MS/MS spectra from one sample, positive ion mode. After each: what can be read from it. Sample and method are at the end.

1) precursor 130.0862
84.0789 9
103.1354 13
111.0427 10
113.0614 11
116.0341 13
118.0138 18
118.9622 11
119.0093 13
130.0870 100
Ion formula C6H12NO2+; adduct and structure open. Retention time: 5.6 min.

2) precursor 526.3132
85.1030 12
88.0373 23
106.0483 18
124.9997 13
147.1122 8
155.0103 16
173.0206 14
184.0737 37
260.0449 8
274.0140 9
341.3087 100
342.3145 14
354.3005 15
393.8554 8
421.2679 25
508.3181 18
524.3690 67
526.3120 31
Ion formula C24H49NO9P+; adduct and structure open. A better scan would help confirm this. Retention time: 5.5 min.

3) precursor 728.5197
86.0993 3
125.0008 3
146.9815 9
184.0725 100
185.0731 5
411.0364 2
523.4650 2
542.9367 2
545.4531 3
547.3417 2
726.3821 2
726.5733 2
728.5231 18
Ion formula probably C38H76NNaO8P+. Confidence 0.87. Retention time: 6.1 min.
Peak assignments: m/z 146.9815 C2H5NaO4P+ | m/z 728.5231 C38H76NNaO8P+ precursor

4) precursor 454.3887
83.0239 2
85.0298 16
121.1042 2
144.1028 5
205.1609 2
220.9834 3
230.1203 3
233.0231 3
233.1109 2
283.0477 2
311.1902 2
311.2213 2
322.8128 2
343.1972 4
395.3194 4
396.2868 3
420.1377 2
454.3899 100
Ion formula probably C27H52NO4+. A better scan would help confirm this. Retention time: 6.1 min.

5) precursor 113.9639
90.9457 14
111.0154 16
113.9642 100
Reads as inorganic or metal-containing ion. A better scan would help confirm this. Confidence 0.77. Retention time: 5.5 min.

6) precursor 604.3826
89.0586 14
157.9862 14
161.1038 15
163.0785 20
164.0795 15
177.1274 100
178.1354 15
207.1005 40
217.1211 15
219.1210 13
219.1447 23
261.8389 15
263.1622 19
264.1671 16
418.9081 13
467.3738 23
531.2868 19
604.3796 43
[M+NH4]+ of C34H50O8; best candidate, uncertain: Cc1cc(CCC(=O)OCCOCCOCCOC(=O)CCc2cc(C)c(O)c(C(C)(C)C)c2)cc(C(C)(C)C)c1O. Confidence 0.51. Retention time: 6.1 min.
Peak assignments: m/z 177.1274 C12H17O+ | m/z 178.1354 C12H18O+• | m/z 207.1005 C12H15O3+ | m/z 217.1211 C14H17O2+ | m/z 467.3738 C28H51O5+ | m/z 604.3796 C34H54NO8+ precursor
Chance of each structure for C34H50O8 [M+NH4]+: Cc1cc(CCC(=O)OCCOCCOCCOC(=O)CCc2cc(C)c(O)c(C(C)(C)C)c2)cc(C(C)(C)C)c1O (0.51) | none of these (0.49)

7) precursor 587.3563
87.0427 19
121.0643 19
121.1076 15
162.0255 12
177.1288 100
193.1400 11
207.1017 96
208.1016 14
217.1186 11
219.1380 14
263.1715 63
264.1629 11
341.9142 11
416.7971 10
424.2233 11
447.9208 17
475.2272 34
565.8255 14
Ion formula probably C34H51O8+. Retention time: 6.1 min.

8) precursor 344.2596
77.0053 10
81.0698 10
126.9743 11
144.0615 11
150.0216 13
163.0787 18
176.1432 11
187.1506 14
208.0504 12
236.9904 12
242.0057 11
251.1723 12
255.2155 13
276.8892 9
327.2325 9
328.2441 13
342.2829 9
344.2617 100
Precursor loses NH3 to 327.2325. Small ions: 81.0698 C6H9+. Retention time: 5.8 min.

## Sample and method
Mass spectrometer: maXis
Preparation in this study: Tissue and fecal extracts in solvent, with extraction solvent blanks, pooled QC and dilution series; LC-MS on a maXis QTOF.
Run details: run type: pooled QC
Title: CalTech murine model autism study
Accession: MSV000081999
